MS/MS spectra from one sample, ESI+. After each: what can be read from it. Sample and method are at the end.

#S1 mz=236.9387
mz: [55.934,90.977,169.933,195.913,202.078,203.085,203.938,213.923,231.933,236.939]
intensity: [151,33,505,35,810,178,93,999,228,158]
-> Likely inorganic or metal-containing ion. It comes off at 944 s.

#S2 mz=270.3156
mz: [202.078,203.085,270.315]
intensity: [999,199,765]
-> Tentative composition C18H40N+. Much of the strong signal is not assigned to this ion. It comes off at 944 s.

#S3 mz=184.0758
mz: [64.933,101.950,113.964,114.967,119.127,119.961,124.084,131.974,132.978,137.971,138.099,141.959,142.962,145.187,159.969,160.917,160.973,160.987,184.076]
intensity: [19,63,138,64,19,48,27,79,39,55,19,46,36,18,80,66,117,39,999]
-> Likely inorganic or metal-containing ion. It comes off at 944 s.

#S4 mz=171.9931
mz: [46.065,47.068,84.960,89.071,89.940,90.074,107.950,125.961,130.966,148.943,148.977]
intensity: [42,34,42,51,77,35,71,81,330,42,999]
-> Likely inorganic or metal-containing ion. It comes off at 944 s.

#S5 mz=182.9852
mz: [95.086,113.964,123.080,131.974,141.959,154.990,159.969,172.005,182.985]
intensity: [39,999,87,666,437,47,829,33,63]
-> Likely inorganic or metal-containing ion. It comes off at 944 s.

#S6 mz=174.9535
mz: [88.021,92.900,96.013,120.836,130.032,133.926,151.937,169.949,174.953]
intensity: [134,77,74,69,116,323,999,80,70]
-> Likely inorganic or metal-containing ion. It comes off at 945 s.

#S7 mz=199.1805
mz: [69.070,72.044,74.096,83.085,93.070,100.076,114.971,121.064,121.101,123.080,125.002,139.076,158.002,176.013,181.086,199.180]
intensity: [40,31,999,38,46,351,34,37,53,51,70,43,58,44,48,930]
annotation: [null,null,"C4H12N+",null,"C7H9+","C5H10NO+ loss of C6H13N",null,null,"C9H13+ loss of C2H10N2O",null,null,null,null,null,null,"C11H23N2O+ (precursor)"]
-> [M+H]+ of C11H22N2O; a weak lead is 3-cyclohexyl-1,1-diethylurea, CCN(CC)C(=O)NC1CCCCC1 or something close to it. Class: Organic carbonic acids and derivatives. It comes off at 945 s.
Structure candidates for C11H22N2O [M+H]+, most likely first: 0.32 3-cyclohexyl-1,1-diethylurea, CCN(CC)C(=O)NC1CCCCC1; 0.68 other

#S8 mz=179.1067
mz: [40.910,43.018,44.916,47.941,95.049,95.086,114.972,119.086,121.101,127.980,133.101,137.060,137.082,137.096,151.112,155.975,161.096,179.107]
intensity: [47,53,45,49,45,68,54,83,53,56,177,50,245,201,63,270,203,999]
annotation: [null,"C2H3O+",null,null,"C6H7O+ loss of C5H8O","C7H11+ loss of C4H4O2",null,"C9H11+ loss of C2H4O2","C9H13+ loss of C2H2O2",null,"C10H13+ loss of CH2O2","C8H9O2+ loss of C3H6",null,"C9H13O+ loss of C2H2O","C10H15O+ loss of CO",null,"C11H13O+ loss of H2O","C11H15O2+ (precursor)"]
-> Ion formula C11H15O2+; adduct and structure open. It comes off at 946 s.

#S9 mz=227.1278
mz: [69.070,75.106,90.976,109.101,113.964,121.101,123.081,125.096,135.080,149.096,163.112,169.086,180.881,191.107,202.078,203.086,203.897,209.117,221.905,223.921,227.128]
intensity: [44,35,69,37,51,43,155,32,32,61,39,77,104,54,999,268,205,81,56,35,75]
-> Ion C12H19O4+, likely [M+H]+ of C12H18O4; structure open. Much of the strong signal is not assigned to this ion. It comes off at 946 s.

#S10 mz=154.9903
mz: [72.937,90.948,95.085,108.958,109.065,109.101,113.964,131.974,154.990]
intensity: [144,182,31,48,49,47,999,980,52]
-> Likely inorganic or metal-containing ion. It comes off at 946 s.

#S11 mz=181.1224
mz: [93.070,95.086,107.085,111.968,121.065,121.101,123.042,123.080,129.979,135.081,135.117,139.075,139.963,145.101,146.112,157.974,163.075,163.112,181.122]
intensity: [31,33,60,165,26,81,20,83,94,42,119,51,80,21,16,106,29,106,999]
annotation: ["C7H9+ loss of C4H8O2","C7H11+ loss of C4H6O2","C8H11+ loss of C3H6O2",null,"C8H9O+ loss of C3H8O","C9H13+ loss of C2H4O2",null,"C8H11O+ loss of C3H6O",null,"C9H11O+ loss of C2H6O","C10H15+ loss of CH2O2","C8H11O2+ loss of C3H6",null,"C11H13+ loss of 2 H2O",null,null,null,"C11H15O+ loss of H2O","C11H17O2+ (precursor)"]
-> Ion C11H17O2+, likely [M+H]+ of C11H16O2; structure open. It comes off at 946 s.
Structure candidates for C11H16O2 [M+H]+, most likely first: 0.23 Dihydroactinidiolide, CC1(C)CCCC2(C)OC(=O)C=C12; 0.77 other

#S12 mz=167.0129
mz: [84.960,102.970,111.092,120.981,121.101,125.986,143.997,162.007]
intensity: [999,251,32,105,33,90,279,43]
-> Likely inorganic or metal-containing ion. It comes off at 947 s.

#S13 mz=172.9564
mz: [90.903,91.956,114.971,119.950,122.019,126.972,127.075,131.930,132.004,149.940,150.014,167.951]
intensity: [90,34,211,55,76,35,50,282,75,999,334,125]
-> Likely inorganic or metal-containing ion. It comes off at 947 s.

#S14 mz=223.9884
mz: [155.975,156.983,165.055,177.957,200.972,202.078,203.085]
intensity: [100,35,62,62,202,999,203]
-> Likely metal adduct ion. It comes off at 948 s.

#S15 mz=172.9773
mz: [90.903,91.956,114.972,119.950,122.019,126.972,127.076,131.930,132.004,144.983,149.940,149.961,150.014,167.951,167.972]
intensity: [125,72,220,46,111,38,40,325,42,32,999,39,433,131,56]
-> Likely inorganic or metal-containing ion. It comes off at 948 s.

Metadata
Listed for the study as a whole: Synechococcus, environmental samples
Mass spectrometer: Orbitrap Exploris 480
Run details: method: Pos mode, MS2, Orbitrap Exploris 480, C18; material: algal extract only
Data set: DOM Interlab Ring Trial LCMS - Lab 26
MassIVE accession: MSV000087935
